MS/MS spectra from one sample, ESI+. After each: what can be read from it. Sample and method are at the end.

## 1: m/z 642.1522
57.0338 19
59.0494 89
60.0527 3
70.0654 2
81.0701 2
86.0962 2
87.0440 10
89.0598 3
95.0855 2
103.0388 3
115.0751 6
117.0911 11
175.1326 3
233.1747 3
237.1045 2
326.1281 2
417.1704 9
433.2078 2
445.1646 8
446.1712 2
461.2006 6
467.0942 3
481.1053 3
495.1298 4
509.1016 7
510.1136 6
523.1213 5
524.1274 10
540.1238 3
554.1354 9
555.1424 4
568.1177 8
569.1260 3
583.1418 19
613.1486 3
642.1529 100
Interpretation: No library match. Formula: undetermined. Small ions: 117.0911 C6H13O2+, 115.0751 C6H11O2+, 87.0440 C4H7O2+, 59.0494 C3H7O+, 57.0338 C3H5O+. It comes off at 3.4 min.

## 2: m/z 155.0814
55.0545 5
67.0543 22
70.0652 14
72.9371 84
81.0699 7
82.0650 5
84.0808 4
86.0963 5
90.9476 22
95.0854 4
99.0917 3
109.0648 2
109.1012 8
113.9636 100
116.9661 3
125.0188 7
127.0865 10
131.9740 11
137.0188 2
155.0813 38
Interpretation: Composition C7H11N2O2+; not identified further. Some main peaks are unassigned, so the spectrum may be mixed. It comes off at 7.5 min.

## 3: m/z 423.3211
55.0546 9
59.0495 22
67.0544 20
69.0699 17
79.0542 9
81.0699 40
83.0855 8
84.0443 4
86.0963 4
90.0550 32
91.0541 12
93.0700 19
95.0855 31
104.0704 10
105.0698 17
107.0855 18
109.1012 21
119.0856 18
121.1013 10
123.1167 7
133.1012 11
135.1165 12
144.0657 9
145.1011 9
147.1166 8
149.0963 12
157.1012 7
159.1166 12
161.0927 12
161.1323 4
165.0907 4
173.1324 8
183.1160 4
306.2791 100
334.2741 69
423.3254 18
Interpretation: C24H43N2O4+; most likely C24H42N2O4 as [M+H]+. No structure assigned. Class: Carboxylic acids and derivatives. It comes off at 3.2 min.
Assigned peaks: 55.0546: C4H7+ | 59.0495: C3H7O+ | 67.0544: C5H7+ | 69.0699: C5H9+ | 79.0542: C6H7+ | 81.0699: C6H9+ | 83.0855: C6H11+ | 84.0443: C4H6NO+ | 86.0963: C5H12N+ | 90.0550: C3H8NO2+ | 91.0541: C7H7+ | 93.0700: C7H9+ | 95.0855: C7H11+ | 104.0704: C4H10NO2+ | 105.0698: C8H9+ | 107.0855: C8H11+ | 109.1012: C8H13+ | 119.0856: C9H11+ | 121.1013: C9H13+ | 123.1167: C9H15+ | 133.1012: C10H13+ | 135.1165: C10H15+ | 144.0657: C6H10NO3+ | 145.1011: C11H13+ | 147.1166: C11H15+ | 149.0963: C10H13O+ | 157.1012: C12H13+ | 159.1166: C12H15+ | 161.0927: C6H13N2O3+ | 161.1323: C12H17+ | 173.1324: C13H17+ | 306.2791: C20H36NO+ | 334.2741: C21H36NO2+ (C3H7NO2 lost) | 423.3254: precursor

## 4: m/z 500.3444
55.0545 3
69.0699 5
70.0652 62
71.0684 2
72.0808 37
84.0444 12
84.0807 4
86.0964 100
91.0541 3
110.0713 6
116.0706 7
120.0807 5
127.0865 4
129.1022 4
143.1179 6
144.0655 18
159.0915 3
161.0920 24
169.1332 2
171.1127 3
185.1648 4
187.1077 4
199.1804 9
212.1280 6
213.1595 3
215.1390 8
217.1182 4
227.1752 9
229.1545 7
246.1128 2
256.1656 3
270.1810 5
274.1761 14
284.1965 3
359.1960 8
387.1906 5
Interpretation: Ion formula probably C24H46N5O6+. Another ion of the same compound would help confirm this. It comes off at 2.4 min.
Assigned peaks: 69.0699: C5H9+ | 70.0652: C4H8N+ | 72.0808: C4H10N+ | 84.0444: C4H6NO+ | 84.0807: C5H10N+ | 86.0964: C5H12N+ | 110.0713: C5H8N3+ | 116.0706: C5H10NO2+ | 120.0807: C8H10N+ | 129.1022: C6H13N2O+ | 143.1179: C7H15N2O+ | 144.0655: C6H10NO3+ | 161.0920: C6H13N2O3+ | 199.1804: C11H23N2O+ | 212.1280: C11H18NO3+ | 215.1390: C10H19N2O3+ | 227.1752: C12H23N2O2+ | 229.1545: C11H21N2O3+ | 270.1810: C13H24N3O3+ | 274.1761: C12H24N3O4+

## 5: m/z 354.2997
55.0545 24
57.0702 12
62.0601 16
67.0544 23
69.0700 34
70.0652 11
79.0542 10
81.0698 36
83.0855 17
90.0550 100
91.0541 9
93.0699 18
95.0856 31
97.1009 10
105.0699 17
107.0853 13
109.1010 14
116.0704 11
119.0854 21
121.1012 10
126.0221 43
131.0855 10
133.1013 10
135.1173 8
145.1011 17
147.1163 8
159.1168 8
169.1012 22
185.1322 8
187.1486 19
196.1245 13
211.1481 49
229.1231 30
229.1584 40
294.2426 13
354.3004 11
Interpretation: Tentatively the lipid FA 18:1 amide of alanine (C21H39NO3, [M+H]+). It comes off at 3.3 min.
Assigned peaks: 55.0545: C4H7+ | 57.0702: C4H9+ | 62.0601: C2H8NO+ | 67.0544: C5H7+ | 69.0700: C5H9+ | 70.0652: C4H8N+ | 79.0542: C6H7+ | 81.0698: C6H9+ | 83.0855: C6H11+ | 90.0550: C3H8NO2+ | 91.0541: C7H7+ | 93.0699: C7H9+ | 95.0856: C7H11+ | 97.1009: C7H13+ | 105.0699: C8H9+ | 107.0853: C8H11+ | 109.1010: C8H13+ | 116.0704: C5H10NO2+ | 119.0854: C9H11+ | 121.1012: C9H13+ | 131.0855: C10H11+ | 133.1013: C10H13+ | 135.1173: C10H15+ | 145.1011: C11H13+ | 147.1163: C11H15+ | 159.1168: C12H15+ | 169.1012: C13H13+ | 185.1322: C14H17+ | 187.1486: C14H19+ | 294.2426: C18H32NO2+ (C3H8O lost) | 354.3004: precursor

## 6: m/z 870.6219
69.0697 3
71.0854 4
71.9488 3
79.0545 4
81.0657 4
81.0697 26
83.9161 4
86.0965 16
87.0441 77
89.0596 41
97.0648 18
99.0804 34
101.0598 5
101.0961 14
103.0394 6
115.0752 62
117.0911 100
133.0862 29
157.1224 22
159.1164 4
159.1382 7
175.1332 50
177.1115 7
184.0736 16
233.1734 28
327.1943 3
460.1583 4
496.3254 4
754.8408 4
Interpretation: Ion formula probably C48H89NO10P+. It comes off at 3.5 min.
Assigned peaks: 79.0545: C6H7+ | 81.0697: C6H9+ | 86.0965: C5H12N+ | 87.0441: C4H7O2+ | 97.0648: C6H9O+ | 99.0804: C6H11O+ | 101.0598: C5H9O2+ | 101.0961: C6H13O+ | 103.0394: C4H7O3+ | 115.0752: C6H11O2+ | 117.0911: C6H13O2+ | 157.1224: C9H17O2+ | 159.1382: C9H19O2+ | 175.1332: C9H19O3+ | 184.0736: C5H15NO4P+

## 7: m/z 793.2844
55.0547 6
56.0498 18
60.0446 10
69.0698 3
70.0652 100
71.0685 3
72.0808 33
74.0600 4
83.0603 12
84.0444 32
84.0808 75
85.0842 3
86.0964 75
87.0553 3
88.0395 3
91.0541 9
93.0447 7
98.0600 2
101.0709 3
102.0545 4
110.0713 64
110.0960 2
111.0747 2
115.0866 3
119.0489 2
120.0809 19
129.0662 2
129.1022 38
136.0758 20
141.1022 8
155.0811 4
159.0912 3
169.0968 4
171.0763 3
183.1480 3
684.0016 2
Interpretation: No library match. Formula: undetermined. Small ions: 141.1022 C7H13N2O+, 136.0758 C8H10NO+, 129.1022 C6H13N2O+, 120.0809 C8H10N+, 110.0713 C5H8N3+, 93.0447 C5H5N2+, 91.0541 C7H7+, 86.0964 C5H12N+, 84.0808 C5H10N+, 84.0444 C4H6NO+, 83.0603 C4H7N2+, 72.0808 C4H10N+, 70.0652 C4H8N+, 60.0446 C2H6NO+, 56.0498 C3H6N+, 55.0547 C4H7+. It comes off at 6.2 min.

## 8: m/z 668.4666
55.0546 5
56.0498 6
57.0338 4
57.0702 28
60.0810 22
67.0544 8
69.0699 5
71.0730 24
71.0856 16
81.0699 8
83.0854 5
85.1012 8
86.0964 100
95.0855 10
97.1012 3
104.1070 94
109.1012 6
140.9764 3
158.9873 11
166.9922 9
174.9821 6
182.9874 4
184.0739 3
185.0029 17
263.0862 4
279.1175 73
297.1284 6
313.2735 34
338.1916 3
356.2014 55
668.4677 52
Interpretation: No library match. Formula candidates: C37H67NO7P+ (100% of fragment height). Small ions: 109.1012 C8H13+, 104.1070 C5H14NO+, 95.0855 C7H11+, 86.0964 C5H12N+, 85.1012 C6H13+, 81.0699 C6H9+, 71.0856 C5H11+, 69.0699 C5H9+, 67.0544 C5H7+, 60.0810 C3H10N+, 57.0702 C4H9+, 56.0498 C3H6N+. It comes off at 2.9 min.

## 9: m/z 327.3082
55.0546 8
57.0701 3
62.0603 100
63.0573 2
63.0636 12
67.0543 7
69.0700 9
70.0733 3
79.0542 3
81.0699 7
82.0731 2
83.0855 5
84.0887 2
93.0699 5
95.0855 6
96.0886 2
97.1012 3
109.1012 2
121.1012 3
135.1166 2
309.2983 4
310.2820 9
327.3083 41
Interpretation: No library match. Formula: undetermined. Small ions: 95.0855 C7H11+, 83.0855 C6H11+, 81.0699 C6H9+, 69.0700 C5H9+, 67.0543 C5H7+, 62.0603 C2H8NO+, 55.0546 C4H7+. It comes off at 3.2 min.

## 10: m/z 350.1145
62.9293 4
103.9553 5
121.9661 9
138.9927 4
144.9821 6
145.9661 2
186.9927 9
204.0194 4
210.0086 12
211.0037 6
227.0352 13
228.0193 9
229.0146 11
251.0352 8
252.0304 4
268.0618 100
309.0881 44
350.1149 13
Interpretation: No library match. Formula candidates: C14H21N3NaO4S+ (78% of fragment height). It comes off at 5.6 min.

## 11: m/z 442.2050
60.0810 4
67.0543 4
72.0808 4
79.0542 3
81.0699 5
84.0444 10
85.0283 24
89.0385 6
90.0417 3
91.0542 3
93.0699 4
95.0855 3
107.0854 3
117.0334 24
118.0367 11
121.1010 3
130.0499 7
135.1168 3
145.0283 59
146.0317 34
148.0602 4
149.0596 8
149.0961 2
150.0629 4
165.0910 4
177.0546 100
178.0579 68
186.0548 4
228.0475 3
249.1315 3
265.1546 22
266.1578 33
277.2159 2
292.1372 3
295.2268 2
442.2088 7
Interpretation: Likely Diferuloyl putrescine, COc1cc(C=CC(=O)NCCCCNC(=O)C=Cc2ccc(O)c(OC)c2)ccc1O (C24H28N2O6, [M+H]+). Class: Cinnamic acids and derivatives. What was isolated is the M+1 isotope of that ion. It comes off at 2.6 min.

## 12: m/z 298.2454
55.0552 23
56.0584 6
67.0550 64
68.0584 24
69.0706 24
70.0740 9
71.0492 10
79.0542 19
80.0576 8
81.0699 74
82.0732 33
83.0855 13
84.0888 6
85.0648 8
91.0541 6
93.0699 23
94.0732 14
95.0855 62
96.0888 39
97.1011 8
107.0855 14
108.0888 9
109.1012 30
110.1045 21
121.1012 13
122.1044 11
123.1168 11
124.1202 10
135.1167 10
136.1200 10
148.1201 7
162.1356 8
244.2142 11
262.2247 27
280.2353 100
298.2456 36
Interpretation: Composition C18H33O3+; not identified further. What was isolated is the M+1 isotope of that ion. It comes off at 2.8 min.

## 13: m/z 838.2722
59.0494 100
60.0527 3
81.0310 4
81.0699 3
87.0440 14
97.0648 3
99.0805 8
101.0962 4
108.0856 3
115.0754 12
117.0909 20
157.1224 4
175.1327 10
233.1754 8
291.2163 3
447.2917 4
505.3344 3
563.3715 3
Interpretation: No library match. Formula: undetermined. Small ions: 117.0909 C6H13O2+, 115.0754 C6H11O2+, 99.0805 C6H11O+, 87.0440 C4H7O2+, 59.0494 C3H7O+. It comes off at 5.0 min.

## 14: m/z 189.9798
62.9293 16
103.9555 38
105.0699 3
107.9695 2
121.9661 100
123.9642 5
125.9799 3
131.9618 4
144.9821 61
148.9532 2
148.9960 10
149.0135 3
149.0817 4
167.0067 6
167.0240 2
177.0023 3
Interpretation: Reads as inorganic or metal-containing ion. It comes off at 5.6 min.

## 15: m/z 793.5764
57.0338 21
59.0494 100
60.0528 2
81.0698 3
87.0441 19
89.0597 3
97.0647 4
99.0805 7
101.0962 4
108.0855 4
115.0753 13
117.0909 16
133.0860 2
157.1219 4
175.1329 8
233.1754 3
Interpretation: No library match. Formula: undetermined. Small ions: 117.0909 C6H13O2+, 115.0753 C6H11O2+, 99.0805 C6H11O+, 87.0441 C4H7O2+, 59.0494 C3H7O+, 57.0338 C3H5O+. It comes off at 3.9 min.

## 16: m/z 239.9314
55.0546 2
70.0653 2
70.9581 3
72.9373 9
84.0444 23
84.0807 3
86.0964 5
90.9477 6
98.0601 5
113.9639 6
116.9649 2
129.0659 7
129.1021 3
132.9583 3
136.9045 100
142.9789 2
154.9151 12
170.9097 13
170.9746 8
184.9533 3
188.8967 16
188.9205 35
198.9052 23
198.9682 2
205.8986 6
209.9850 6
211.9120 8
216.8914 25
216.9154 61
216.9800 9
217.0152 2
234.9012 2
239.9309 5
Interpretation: Reads as inorganic or metal-containing ion. It comes off at 6.6 min.

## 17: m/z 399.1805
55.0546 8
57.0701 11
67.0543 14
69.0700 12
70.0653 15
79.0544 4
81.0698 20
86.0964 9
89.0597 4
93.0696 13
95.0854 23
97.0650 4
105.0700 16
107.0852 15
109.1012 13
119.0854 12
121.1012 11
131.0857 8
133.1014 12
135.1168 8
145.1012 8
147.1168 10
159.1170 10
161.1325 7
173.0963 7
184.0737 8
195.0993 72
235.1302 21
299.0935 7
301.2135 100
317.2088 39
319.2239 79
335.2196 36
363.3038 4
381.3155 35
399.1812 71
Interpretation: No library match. Formula: undetermined. Mass differences fit SO3 to 319.2239. Small ions: 161.1325 C12H17+, 159.1170 C12H15+, 147.1168 C11H15+, 145.1012 C11H13+, 135.1168 C10H15+, 133.1014 C10H13+, 131.0857 C10H11+, 121.1012 C9H13+, 119.0854 C9H11+, 109.1012 C8H13+, 107.0852 C8H11+, 105.0700 C8H9+, 95.0854 C7H11+, 93.0696 C7H9+, 86.0964 C5H12N+, 81.0698 C6H9+, 70.0653 C4H8N+, 69.0700 C5H9+, 67.0543 C5H7+, 57.0701 C4H9+, 55.0546 C4H7+. It comes off at 3.4 min.

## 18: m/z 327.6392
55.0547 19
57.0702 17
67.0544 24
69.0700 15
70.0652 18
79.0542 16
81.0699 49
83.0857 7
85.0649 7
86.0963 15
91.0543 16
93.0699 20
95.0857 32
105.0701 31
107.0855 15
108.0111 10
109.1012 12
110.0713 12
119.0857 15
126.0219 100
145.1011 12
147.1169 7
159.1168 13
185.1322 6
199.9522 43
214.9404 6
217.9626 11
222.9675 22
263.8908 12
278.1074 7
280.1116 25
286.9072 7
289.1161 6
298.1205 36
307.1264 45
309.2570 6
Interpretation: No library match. Formula: undetermined. Small ions: 119.0857 C9H11+, 110.0713 C5H8N3+, 109.1012 C8H13+, 107.0855 C8H11+, 105.0701 C8H9+, 95.0857 C7H11+, 93.0699 C7H9+, 91.0543 C7H7+, 86.0963 C5H12N+, 85.0649 C5H9O+, 83.0857 C6H11+, 81.0699 C6H9+, 79.0542 C6H7+, 70.0652 C4H8N+, 69.0700 C5H9+, 67.0544 C5H7+, 57.0702 C4H9+, 55.0547 C4H7+. It comes off at 5.7 min.

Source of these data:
Species: Mus musculus
Acquired on: Q Exactive
Preparation in this study: Tissue extracted with aqueous and organic solvents, reverse phase C8 LC, Q Exactive positive mode data dependent MS2, sulfadimethoxine and sulfachloropyridazine internal standards.
Material: small intestine contents
Method: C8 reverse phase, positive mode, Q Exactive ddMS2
Treatment: uninfected control
Time: 12 days post infection
Dataset: Mice GIMap Small-Intestine Positive
Repository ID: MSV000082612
